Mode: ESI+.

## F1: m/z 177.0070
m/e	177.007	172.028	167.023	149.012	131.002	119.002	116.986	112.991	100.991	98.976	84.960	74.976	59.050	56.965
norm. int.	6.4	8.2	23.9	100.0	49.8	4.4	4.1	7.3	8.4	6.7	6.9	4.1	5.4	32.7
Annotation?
Likely calcium adduct ion: CaC4H9O5+. It comes off at 13.2 min.

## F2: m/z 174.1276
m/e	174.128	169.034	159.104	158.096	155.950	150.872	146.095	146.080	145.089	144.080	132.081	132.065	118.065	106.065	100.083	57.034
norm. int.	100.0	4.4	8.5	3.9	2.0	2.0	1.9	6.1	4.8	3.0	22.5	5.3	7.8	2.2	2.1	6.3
assignment	C12H16N+ precursor	-	C11H13N+•	C11H12N+ loss of CH4	-	-	-	-	C10H11N+•	C10H10N+ loss of C2H6	C9H10N+ loss of C3H6	-	C8H8N+ loss of C4H8	C7H8N+ loss of C5H8	-	-
Identity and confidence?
Likely 2,2,4-Trimethyl-1,2-dihydroquinoline, CC1=CC(C)(C)Nc2ccccc21 (C12H15N, [M+H]+). It comes off at 13.2 min.
Chance of each structure for C12H15N [M+H]+: 2,2,4-Trimethyl-1,2-dihydroquinoline, CC1=CC(C)(C)Nc2ccccc21: 0.81; not listed: 0.19

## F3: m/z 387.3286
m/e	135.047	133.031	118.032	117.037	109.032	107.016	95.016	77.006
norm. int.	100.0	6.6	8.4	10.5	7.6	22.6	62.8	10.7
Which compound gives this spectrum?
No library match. Candidate ion formulas, none certain: C23H47O2S+ 0.12. It comes off at 13.2 min.

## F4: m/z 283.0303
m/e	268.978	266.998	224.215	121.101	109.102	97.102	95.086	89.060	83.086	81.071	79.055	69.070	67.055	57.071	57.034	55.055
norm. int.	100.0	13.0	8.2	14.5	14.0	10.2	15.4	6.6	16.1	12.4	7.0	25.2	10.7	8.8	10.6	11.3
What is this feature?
Likely inorganic or metal-containing ion. This scan alone may not settle the call. It comes off at 13.2 min.

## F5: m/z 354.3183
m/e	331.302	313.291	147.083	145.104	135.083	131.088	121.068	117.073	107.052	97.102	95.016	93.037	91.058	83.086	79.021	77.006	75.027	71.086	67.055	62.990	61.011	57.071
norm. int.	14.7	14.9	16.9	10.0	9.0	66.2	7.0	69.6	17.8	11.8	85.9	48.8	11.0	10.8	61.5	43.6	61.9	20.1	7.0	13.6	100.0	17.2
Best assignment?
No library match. No confident formula. Low-mass fragments fit 97.102 C7H13+, 83.086 C6H11+, 71.086 C5H11+, 67.055 C5H7+, 57.071 C4H9+. It comes off at 13.3 min.

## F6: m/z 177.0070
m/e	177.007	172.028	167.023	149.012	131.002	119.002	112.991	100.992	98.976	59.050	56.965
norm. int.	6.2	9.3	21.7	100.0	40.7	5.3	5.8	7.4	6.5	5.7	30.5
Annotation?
Likely calcium adduct ion: CaC4H9O5+. It comes off at 13.3 min.

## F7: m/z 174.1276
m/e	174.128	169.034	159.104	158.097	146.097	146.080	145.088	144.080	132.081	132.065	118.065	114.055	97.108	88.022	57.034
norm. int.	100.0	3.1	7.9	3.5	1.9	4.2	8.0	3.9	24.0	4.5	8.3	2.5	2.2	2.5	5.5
assignment	C12H16N+ precursor	-	C11H13N+•	C11H12N+ loss of CH4	C10H12N+ loss of C2H4	-	C10H11N+•	-	C9H10N+ loss of C3H6	-	C8H8N+ loss of C4H8	-	-	-	-
What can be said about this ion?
Tentatively 2,2,4-Trimethyl-1,2-dihydroquinoline, CC1=CC(C)(C)Nc2ccccc21 (C12H15N, [M+H]+). This scan alone may not settle the call. It comes off at 13.3 min.
Chance of each structure for C12H15N [M+H]+: 2,2,4-Trimethyl-1,2-dihydroquinoline, CC1=CC(C)(C)Nc2ccccc21: 0.69; not listed: 0.31

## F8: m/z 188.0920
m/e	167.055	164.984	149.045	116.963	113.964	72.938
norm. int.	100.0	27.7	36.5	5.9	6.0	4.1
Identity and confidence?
Likely siloxane background ion. It comes off at 13.3 min.

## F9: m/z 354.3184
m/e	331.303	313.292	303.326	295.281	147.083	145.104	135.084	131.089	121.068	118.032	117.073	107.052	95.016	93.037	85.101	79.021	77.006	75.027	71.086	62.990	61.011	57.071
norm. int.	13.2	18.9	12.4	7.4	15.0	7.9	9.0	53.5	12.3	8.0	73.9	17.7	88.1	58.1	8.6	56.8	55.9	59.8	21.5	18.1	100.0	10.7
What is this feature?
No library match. No confident formula. Low-mass fragments fit 85.101 C6H13+, 71.086 C5H11+, 57.071 C4H9+. It comes off at 13.3 min.

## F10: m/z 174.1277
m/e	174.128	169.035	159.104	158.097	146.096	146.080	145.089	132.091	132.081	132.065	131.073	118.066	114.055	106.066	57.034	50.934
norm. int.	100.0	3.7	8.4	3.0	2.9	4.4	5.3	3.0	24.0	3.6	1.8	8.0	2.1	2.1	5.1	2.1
assignment	C12H16N+ precursor	-	C11H13N+•	C11H12N+ loss of CH4	C10H12N+ loss of C2H4	-	C10H11N+•	-	C9H10N+ loss of C3H6	-	-	C8H8N+ loss of C4H8	-	C7H8N+ loss of C5H8	-	-
Identity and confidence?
Likely 2,2,4-Trimethyl-1,2-dihydroquinoline, CC1=CC(C)(C)Nc2ccccc21 (C12H15N, [M+H]+). It comes off at 13.4 min.
Chance of each structure for C12H15N [M+H]+: 2,2,4-Trimethyl-1,2-dihydroquinoline, CC1=CC(C)(C)Nc2ccccc21: 0.80; not listed: 0.20

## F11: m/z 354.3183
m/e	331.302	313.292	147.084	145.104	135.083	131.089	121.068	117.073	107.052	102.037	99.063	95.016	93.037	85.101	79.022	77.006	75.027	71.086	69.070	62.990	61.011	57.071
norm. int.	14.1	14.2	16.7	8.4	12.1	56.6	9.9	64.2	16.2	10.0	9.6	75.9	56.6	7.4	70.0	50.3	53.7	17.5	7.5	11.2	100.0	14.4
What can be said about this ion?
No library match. No confident formula. Low-mass fragments fit 85.101 C6H13+, 71.086 C5H11+, 69.070 C5H9+, 57.071 C4H9+. It comes off at 13.4 min.

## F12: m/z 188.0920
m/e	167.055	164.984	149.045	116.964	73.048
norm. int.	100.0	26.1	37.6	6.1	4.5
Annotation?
Likely siloxane background ion. It comes off at 13.5 min.

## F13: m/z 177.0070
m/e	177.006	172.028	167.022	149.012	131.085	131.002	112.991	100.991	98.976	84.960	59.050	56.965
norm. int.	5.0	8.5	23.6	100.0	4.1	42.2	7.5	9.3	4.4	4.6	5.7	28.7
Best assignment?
Likely calcium adduct ion: CaC4H9O5+. It comes off at 13.5 min.

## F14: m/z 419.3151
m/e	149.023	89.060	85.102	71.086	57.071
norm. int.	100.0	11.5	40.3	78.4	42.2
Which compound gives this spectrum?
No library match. No confident formula. Low-mass fragments fit 149.023 C8H5O3+, 89.060 C4H9O2+, 85.102 C6H13+, 71.086 C5H11+. Possible markers: 149.023 (phthalate). It comes off at 13.5 min.

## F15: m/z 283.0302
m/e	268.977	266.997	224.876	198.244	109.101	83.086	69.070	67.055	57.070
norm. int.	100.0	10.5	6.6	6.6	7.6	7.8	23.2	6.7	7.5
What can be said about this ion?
Likely inorganic or metal-containing ion. This scan alone may not settle the call. It comes off at 13.5 min.

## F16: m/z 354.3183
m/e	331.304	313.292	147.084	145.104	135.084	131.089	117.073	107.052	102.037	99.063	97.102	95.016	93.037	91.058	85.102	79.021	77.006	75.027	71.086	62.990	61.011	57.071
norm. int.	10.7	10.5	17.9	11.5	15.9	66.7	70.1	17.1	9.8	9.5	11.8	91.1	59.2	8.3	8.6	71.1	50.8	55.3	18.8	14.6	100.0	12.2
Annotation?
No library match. No confident formula. Low-mass fragments fit 97.102 C7H13+, 85.102 C6H13+, 71.086 C5H11+. It comes off at 13.5 min.

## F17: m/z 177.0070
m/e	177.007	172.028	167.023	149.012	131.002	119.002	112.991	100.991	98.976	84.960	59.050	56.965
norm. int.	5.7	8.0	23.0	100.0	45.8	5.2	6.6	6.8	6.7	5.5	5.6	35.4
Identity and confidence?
Likely calcium adduct ion: CaC4H9O5+. It comes off at 13.6 min.

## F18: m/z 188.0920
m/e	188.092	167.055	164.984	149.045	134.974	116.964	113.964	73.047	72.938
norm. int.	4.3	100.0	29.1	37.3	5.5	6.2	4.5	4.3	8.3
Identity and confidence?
Likely siloxane background ion. It comes off at 13.6 min.

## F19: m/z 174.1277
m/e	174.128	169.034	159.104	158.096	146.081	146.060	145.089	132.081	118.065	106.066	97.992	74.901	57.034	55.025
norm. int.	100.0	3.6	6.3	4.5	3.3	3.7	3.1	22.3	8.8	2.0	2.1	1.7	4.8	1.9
assignment	C12H16N+ precursor	-	C11H13N+•	C11H12N+ loss of CH4	-	-	C10H11N+•	C9H10N+ loss of C3H6	C8H8N+ loss of C4H8	C7H8N+ loss of C5H8	-	-	-	-
Identity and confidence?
[M+H]+ of C12H15N; probably 2,2,4-Trimethyl-1,2-dihydroquinoline, CC1=CC(C)(C)Nc2ccccc21 or a near isomer. It comes off at 13.6 min.
Chance of each structure for C12H15N [M+H]+: 2,2,4-Trimethyl-1,2-dihydroquinoline, CC1=CC(C)(C)Nc2ccccc21: 0.38; not listed: 0.62

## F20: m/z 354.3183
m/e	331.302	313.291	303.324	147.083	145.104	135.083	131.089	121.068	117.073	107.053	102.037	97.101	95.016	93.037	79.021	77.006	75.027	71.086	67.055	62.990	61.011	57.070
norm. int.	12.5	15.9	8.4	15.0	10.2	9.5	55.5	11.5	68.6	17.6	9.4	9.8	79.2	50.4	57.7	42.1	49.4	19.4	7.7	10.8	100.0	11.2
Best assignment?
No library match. No confident formula. Low-mass fragments fit 97.101 C7H13+, 71.086 C5H11+, 67.055 C5H7+, 57.070 C4H9+. It comes off at 13.6 min.

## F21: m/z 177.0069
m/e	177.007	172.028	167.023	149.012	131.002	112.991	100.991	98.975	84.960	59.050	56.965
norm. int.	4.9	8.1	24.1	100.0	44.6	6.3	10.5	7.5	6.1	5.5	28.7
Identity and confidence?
Likely calcium adduct ion: CaC4H9O5+. It comes off at 13.6 min.

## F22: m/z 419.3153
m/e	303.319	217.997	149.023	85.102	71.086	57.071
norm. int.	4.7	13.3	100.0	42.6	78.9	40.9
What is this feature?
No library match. Candidate ion formulas, none certain: C26H43O4+ 0.87. Top candidate: [M+H]+ of C26H42O4. If C26H43O4+: peaks explained: 149.023 C8H5O3+, 85.102 C6H13+, 71.086 C5H11+, 57.071 C4H9+. It comes off at 13.7 min.

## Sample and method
MS platform: Q Exactive HF
Preparation in this study: Cells extracted with 20% or 80% methanol; analysed by LC-MS/MS on a Q Exactive HF.
Run type: medium control
Extract: 80% methanol
Medium: BG11
Study: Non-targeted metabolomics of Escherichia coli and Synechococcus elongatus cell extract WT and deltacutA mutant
Tags: CutA, PII-like
